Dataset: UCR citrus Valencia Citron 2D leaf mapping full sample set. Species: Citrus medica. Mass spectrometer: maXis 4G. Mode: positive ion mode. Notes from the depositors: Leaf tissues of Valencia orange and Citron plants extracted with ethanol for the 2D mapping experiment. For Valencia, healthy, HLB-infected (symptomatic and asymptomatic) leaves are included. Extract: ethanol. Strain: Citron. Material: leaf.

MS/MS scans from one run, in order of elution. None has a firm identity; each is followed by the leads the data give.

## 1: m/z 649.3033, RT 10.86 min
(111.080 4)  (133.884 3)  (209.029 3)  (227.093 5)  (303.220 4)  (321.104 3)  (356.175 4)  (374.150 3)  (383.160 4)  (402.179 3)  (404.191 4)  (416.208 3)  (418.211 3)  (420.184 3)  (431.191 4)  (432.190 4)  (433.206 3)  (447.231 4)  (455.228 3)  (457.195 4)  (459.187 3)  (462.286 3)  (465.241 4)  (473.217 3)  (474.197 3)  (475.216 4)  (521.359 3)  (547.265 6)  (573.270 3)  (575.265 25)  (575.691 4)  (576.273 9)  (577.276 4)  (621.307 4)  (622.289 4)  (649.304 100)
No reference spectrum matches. No formula scored well. Neutral losses: HCN to 622.289, CO to 621.307.

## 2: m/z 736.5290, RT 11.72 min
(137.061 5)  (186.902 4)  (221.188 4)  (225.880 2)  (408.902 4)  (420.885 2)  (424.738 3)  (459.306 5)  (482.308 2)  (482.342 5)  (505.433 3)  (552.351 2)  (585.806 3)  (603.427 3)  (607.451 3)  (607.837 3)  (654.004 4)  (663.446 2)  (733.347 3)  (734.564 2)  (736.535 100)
Composition C40H75NNaO9+; not identified further. Another ion of the same compound would help confirm this.

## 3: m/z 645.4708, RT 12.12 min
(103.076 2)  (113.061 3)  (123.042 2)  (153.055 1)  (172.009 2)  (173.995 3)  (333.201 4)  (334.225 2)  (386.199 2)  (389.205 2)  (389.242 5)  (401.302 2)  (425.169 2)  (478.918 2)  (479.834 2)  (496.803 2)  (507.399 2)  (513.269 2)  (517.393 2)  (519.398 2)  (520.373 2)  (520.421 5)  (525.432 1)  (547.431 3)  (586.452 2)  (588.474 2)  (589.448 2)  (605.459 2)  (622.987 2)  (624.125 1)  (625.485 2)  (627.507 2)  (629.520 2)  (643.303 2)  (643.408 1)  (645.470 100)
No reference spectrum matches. No formula scored well.
